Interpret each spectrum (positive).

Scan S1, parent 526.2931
**below 15%** 95.0496 [C6H7O+]; 95.0861 [C7H11+]; 109.1015 [C8H13+]; 117.0703 [C9H9+]; 119.0858 [C9H11+]; 121.1014 [C9H13+]; 129.0706 [C10H9+]; 131.0861 [C10H11+]; 133.1014 [C10H13+]; 143.0855 [C11H11+]; 145.1014 [C11H13+]; 157.1014 [C12H13+]; 159.1174 [C12H15+]; 184.0734 [C5H15NO4P+]; 341.3043
**above 15% of base peak** 79.0549 [C6H7+]; 81.0705 [C6H9+]; 91.0548 [C7H7+]; 93.0705 [C7H9+]; 105.0703 [C8H9+]; 107.0859 [C8H11+]; 385.2738
Result: Ion formula C27H45NO7P+; adduct and structure open. Class: Glycerophospholipids. (p = 1.00). tR 596 s.

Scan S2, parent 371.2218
**below 15%** 81.0704 [C6H9+]; 93.0706 [C7H9+]; 95.0498 [C6H7O+]; 95.0860 [C7H11+]; 100.1001; 101.0602 [C5H9O2+]; 107.0859 [C8H11+]; 109.1017 [C8H13+]; 111.0445 [C6H7O2+]; 119.0861 [C9H11+]; 121.1016 [C9H13+]; 129.0552 [C6H9O3+]; 131.0857 [C10H11+]; 133.1016 [C10H13+]; 135.0808 [C9H11O+]; 145.1015 [C11H13+]; 147.0655 [C6H11O4+]; 159.1175 [C12H15+]; 171.1172 [C13H15+]; 353.2115 [C23H29O3+ (loss of H2O)]
**above 15% of base peak** 268.2639; 371.2221 [C23H31O4+ precursor]
Result: Ion formula C23H31O4+; adduct and structure open. (p = 1.00). tR 589 s.

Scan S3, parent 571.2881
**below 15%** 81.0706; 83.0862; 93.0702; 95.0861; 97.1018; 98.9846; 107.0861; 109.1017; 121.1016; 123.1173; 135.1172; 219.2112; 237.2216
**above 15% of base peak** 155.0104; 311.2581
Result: Ion formula C25H48O12P+; adduct and structure open. tR 582 s.

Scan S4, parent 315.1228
**below 15%** 81.0705 [C6H9+]; 95.0860; 105.0704; 119.0859 [C9H11+]; 131.0858; 133.1013 [C10H13+]; 145.1013; 149.0958; 159.1168; 193.0497; 255.1374; 297.1833
**above 15% of base peak** 105.0339 [C7H5O+]; 149.0598 [C9H9O2+]
Result: Likely Diethylene glycol dibenzoate, O=C(OCCOCCOC(=O)c1ccccc1)c1ccccc1 or a close isomer (C18H18O5, [M+H]+). (p = 0.78). tR 597 s.
Chance of each structure for C18H18O5 [M+H]+: Diethylene glycol dibenzoate, O=C(OCCOCCOC(=O)c1ccccc1)c1ccccc1 (30%) | something else (70%)

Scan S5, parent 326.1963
**below 15%** 95.0861 [C7H11+]; 97.0652 [C6H9O+]; 101.0238 [C4H5O3+]; 107.0860 [C8H11+]; 109.0652; 119.0859 [C9H11+]; 121.1013; 123.0807; 123.1172 [C9H15+]; 125.0964 [C8H13O+]; 133.1013 [C10H13+]; 137.0963 [C9H13O+]; 151.1118 [C10H15O+]; 161.0960 [C11H13O+]; 165.0911 [C10H13O2+]; 223.1328 [C13H19O3+]; 225.1123 [C12H17O4+]; 309.1700 [C17H25O5+ (loss of NH3)]; 326.1968 [C17H28NO5+ precursor]
**above 15% of base peak** 111.0808 [C7H11O+]; 179.1067 [C11H15O2+]; 207.1017 [C12H15O3+]
Result: C17H28NO5+; most likely C17H24O5 as [M+NH4]+. No structure assigned. (p = 0.80). tR 586 s.

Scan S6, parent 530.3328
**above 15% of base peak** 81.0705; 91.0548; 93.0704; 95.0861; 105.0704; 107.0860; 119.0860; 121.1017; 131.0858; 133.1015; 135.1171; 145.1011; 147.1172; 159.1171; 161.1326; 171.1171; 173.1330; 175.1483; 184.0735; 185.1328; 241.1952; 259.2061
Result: Small ions: 173.1330 C13H17+, 171.1171 C13H15+, 161.1326 C12H17+, 159.1171 C12H15+, 147.1172 C11H15+, 135.1171 C10H15+, 133.1015 C10H13+, 131.0858 C10H11+, 121.1017 C9H13+, 119.0860 C9H11+, 107.0860 C8H11+, 105.0704 C8H9+, 95.0861 C7H11+, 93.0704 C7H9+, 91.0548 C7H7+, 81.0705 C6H9+. tR 593 s.

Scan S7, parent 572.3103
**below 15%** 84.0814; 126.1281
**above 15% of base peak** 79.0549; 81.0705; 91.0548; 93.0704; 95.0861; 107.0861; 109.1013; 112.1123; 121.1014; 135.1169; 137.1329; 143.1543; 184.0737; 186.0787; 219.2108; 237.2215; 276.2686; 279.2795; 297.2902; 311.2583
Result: Small ions: 137.1329 C10H17+, 135.1169 C10H15+, 126.1281 C8H16N+, 121.1014 C9H13+, 112.1123 C7H14N+, 109.1013 C8H13+, 107.0861 C8H11+, 95.0861 C7H11+, 93.0704 C7H9+, 91.0548 C7H7+, 84.0814 C5H10N+, 81.0705 C6H9+, 79.0549 C6H7+. tR 597 s.

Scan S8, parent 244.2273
**below 15%** 81.0705 [C6H9+]; 83.0862 [C6H11+]; 97.1017 [C7H13+]; 107.0857; 121.1013 [C9H13+]; 123.1173 [C9H15+]; 135.1167; 151.1484 [C11H19+ (loss of C3H11NO2)]; 183.1742 [C12H23O+ (loss of C2H7NO)]; 187.0995; 191.1794 [C14H23+ (loss of 2 H2O + NH3)]; 209.1903; 214.1227; 229.1460
**above 15% of base peak** 85.1018 [C6H13+]; 95.0861 [C7H11+]; 109.1016 [C8H13+]; 226.2165 [C14H28NO+ (loss of H2O)]; 227.2008 [C14H27O2+ (loss of NH3)]; 244.2271 [C14H30NO2+ precursor]
Result: Tentatively N-lauroylethanolamine, CCCCCCCCCCCC(=O)NCCO or a related isomer (C14H29NO2, [M+H]+). Class: Organonitrogen compounds. (p = 0.51). tR 590 s.
Chance of each structure for C14H29NO2 [M+H]+: N-lauroylethanolamine, CCCCCCCCCCCC(=O)NCCO (51%) | N-(3-hydroxypropyl)undecanamide, CCCCCCCCCCC(=O)NCCCO (11%) | 2-aminoethyl dodecanoate, CCCCCCCCCCCC(=O)OCCN (5%) | something else (33%)

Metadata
Mass spectrometer: Q Exactive
Preparation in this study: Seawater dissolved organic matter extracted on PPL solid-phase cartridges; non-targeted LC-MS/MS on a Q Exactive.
Run type: pooled QC
Study: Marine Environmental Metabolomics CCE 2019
